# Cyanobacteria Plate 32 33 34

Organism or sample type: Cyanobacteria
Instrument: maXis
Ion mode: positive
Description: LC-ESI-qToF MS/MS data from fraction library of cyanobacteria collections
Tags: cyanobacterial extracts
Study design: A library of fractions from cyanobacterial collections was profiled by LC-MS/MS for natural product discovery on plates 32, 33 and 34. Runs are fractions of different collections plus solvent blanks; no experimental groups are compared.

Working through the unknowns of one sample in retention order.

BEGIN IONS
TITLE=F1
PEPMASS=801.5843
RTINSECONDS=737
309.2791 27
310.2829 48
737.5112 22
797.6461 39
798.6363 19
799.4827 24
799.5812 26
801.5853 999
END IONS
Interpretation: Tentative composition C46H82NaO9+. This ion alone may not settle the call.

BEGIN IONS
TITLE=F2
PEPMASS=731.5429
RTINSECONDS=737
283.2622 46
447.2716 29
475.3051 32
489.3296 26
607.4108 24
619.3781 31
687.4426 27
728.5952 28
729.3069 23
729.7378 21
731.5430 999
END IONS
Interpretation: Tentative composition C42H76NaO8+. A better scan would help confirm this.

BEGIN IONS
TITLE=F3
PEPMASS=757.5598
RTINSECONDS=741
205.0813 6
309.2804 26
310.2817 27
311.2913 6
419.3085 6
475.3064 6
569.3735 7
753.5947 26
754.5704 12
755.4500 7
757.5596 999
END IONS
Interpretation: Composition C44H78NaO8+; not identified further. This ion alone may not settle the call.

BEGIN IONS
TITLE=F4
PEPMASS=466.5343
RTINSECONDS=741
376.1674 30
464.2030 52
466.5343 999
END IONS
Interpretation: Tentative composition C32H68N+. A better scan would help confirm this.

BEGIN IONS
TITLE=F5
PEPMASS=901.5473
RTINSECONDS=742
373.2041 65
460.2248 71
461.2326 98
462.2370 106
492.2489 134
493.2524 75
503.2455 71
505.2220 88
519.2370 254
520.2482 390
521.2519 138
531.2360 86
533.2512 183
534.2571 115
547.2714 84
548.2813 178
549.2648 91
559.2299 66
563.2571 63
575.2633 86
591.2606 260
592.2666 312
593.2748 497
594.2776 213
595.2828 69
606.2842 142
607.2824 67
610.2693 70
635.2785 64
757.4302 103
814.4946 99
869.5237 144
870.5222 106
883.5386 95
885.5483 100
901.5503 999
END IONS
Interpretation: Precursor loses H2O to 883.5386, CH4O to 869.5237. Tentative composition C55H73N4O7+. This spectrum alone may not be enough to confirm it. Confidence 0.63.
Ranked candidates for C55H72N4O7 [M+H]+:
- C=Cc1c(C)c2cc3nc(c4c5[nH]c(cc6nc(cc1[nH]2)C(C=O)=C6CC)c(C)c5C(=O)C4(O)C(=O)OC)C(CCC(=O)OCC=C(C)CCCC(C)CCCC(C)CCCC(C)C)C3C (0.28)
- none of these (0.72)
